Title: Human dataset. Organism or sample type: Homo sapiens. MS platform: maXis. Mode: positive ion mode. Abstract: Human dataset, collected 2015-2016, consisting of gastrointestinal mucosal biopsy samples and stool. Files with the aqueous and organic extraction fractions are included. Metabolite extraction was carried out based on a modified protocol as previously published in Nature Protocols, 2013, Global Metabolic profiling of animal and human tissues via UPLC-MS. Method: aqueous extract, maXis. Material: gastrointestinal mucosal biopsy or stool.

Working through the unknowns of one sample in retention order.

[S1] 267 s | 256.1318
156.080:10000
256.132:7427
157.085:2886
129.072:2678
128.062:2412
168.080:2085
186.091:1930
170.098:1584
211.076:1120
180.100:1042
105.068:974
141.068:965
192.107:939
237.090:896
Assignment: Likely formula C16H17NO2 ([M+H]+, ion C16H18NO2+). Estimated probability 0.80.
Peaks: 256.132 precursor; 211.076 C14H11O2+ loss of C2H7N; 186.091 C12H12NO+ loss of C4H6O; 156.080 C11H10N+ loss of C5H8O2; 128.062 C10H8+•

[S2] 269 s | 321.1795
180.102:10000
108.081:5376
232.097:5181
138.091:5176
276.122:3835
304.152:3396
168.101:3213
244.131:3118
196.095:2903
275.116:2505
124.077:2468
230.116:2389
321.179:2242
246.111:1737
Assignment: Best ion formula, uncertain: C17H25N2O4+. Estimated probability 0.88.
Peaks: 321.179 precursor; 276.122 C15H18NO4+ loss of C2H7N; 275.116 C15H17NO4+•; 232.097 C13H14NO3+ loss of C4H11NO; 180.102 C10H14NO2+ loss of C7H11NO2; 168.101 C9H14NO2+ loss of C8H11NO2; 138.091 C8H12NO+ loss of C9H13NO3; 108.081 C7H10N+

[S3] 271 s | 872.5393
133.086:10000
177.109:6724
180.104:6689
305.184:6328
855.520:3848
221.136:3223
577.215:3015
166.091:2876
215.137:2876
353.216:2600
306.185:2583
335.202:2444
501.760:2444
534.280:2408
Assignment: Best ion formula, uncertain: C38H82NO20+. This scan alone may not settle the call.
